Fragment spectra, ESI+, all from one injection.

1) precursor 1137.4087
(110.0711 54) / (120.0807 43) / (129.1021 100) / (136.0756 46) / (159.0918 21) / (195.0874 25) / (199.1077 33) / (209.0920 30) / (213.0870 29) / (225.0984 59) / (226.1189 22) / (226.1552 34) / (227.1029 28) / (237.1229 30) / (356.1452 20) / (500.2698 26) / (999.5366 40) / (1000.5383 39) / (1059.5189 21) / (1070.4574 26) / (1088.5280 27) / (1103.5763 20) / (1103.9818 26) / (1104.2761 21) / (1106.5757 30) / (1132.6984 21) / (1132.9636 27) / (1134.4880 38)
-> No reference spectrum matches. Formula: undetermined. Small ions: 159.0918 C10H11N2+, 136.0756 C8H10NO+, 129.1021 C6H13N2O+, 120.0807 C8H10N+, 110.0711 C5H8N3+. Possible markers: 159.0918 (tryptophan immonium), 136.0756 (tyrosine immonium), 120.0807 (phenylalanine immonium). The spectrum may be mixed. Eluted at 5.9 min. Energy setting: 35.

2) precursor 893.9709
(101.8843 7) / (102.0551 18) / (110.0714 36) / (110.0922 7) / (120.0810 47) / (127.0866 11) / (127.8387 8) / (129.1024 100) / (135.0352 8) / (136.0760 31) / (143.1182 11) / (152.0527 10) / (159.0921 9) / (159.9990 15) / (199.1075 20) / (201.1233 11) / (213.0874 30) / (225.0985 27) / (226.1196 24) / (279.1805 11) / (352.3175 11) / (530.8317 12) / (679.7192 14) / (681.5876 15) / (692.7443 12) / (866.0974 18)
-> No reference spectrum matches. Formula: undetermined. Small ions: 159.0921 C10H11N2+, 143.1182 C7H15N2O+, 136.0760 C8H10NO+, 129.1024 C6H13N2O+, 127.0866 C6H11N2O+, 120.0810 C8H10N+, 110.0714 C5H8N3+, 102.0551 C4H8NO2+. Possible markers: 136.0760 (tyrosine immonium), 120.0810 (phenylalanine immonium), 110.0714 (histidine immonium). The spectrum may be mixed. Eluted at 5.9 min. Energy setting: 35.

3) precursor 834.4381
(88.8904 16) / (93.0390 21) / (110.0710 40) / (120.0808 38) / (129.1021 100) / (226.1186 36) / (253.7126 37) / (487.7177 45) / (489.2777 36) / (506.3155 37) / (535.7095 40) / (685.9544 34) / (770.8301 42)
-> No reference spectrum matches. Formula: undetermined. Small ions: 129.1021 C6H13N2O+, 120.0808 C8H10N+, 110.0710 C5H8N3+. Possible markers: 120.0808 (phenylalanine immonium), 110.0710 (histidine immonium). The spectrum may be mixed. Eluted at 5.9 min. Energy setting: 35.

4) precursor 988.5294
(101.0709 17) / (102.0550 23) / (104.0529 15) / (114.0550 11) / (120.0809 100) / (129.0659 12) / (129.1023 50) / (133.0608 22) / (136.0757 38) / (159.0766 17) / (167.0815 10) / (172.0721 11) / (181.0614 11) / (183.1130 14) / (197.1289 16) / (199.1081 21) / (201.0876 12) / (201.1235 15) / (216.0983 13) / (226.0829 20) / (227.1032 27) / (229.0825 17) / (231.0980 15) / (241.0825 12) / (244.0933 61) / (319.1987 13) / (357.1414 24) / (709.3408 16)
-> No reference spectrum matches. Formula: undetermined. Small ions: 167.0815 C8H11N2O2+, 159.0766 C6H11N2O3+, 136.0757 C8H10NO+, 129.1023 C6H13N2O+, 129.0659 C5H9N2O2+, 120.0809 C8H10N+, 114.0550 C5H8NO2+, 102.0550 C4H8NO2+, 101.0709 C4H9N2O+. Possible markers: 136.0757 (tyrosine immonium), 120.0809 (phenylalanine immonium). The spectrum may be mixed. Eluted at 6.1 min. Energy setting: 35.

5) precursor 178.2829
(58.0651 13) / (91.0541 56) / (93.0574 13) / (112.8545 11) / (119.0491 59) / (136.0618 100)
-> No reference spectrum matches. Formula: undetermined. Eluted at 6.2 min. Energy setting: 35.

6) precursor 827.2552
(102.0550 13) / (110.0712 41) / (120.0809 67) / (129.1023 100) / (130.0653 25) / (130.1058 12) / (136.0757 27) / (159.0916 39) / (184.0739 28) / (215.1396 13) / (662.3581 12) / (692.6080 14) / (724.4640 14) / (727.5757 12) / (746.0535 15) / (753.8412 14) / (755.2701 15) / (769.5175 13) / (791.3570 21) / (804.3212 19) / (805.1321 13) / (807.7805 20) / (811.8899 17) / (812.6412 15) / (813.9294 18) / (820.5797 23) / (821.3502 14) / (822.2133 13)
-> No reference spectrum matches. Formula: undetermined. Small ions: 159.0916 C10H11N2+, 136.0757 C8H10NO+, 130.0653 C9H8N+, 129.1023 C6H13N2O+, 120.0809 C8H10N+, 110.0712 C5H8N3+, 102.0550 C4H8NO2+. Possible markers: 159.0916 (tryptophan immonium), 136.0757 (tyrosine immonium), 130.0653 (indole methylene). The spectrum may be mixed. Eluted at 6.4 min. Energy setting: 35.

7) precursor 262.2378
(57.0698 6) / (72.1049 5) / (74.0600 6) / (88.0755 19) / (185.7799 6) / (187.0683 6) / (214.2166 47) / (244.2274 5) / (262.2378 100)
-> [M+H]+ of C14H31NO3; a weak lead is N,N-bis(2-hydroxyethyl)decan-1-amine oxide, CCCCCCCCCC[N+]([O-])(CCO)CCO or something close to it. Confidence 0.60. Eluted at 6.7 min. Energy setting: 35.
Possible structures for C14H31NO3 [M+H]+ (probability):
N,N-bis(2-hydroxyethyl)decan-1-amine oxide, CCCCCCCCCC[N+]([O-])(CCO)CCO: 60%
other: 40%
Peak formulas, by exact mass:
57.0698 C4H9+
74.0600 C3H8NO+ (C11H24O2 lost)
88.0755 C4H10NO+ (C10H22O2 lost)
214.2166 C13H28NO+ (CH4O2 lost)
244.2274 C14H30NO2+ (H2O lost)
262.2378 C14H32NO3+ precursor

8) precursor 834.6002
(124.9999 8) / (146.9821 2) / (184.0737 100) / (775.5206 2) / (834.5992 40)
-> Probably PC 40:6, C48H84NO8P, as [M+H]+. Confidence 0.85. Eluted at 9.2 min. Energy setting: 35.
Peak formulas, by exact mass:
124.9999 C2H6O4P+
184.0737 C5H15NO4P+
834.5992 C48H85NO8P+ precursor

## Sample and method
Organism or sample type: Homo sapiens
Acquired on: Thermo Orbitrap Fusion Lumos Tribrid
Study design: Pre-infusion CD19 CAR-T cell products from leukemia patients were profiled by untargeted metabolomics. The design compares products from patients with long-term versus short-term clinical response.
This injection: material: pre-infusion CD19 CAR-T cells; method: reversed-phase positive mode; clinical group: leukemia; outcome: Long term responders; sample source: CAR-T cells
Study: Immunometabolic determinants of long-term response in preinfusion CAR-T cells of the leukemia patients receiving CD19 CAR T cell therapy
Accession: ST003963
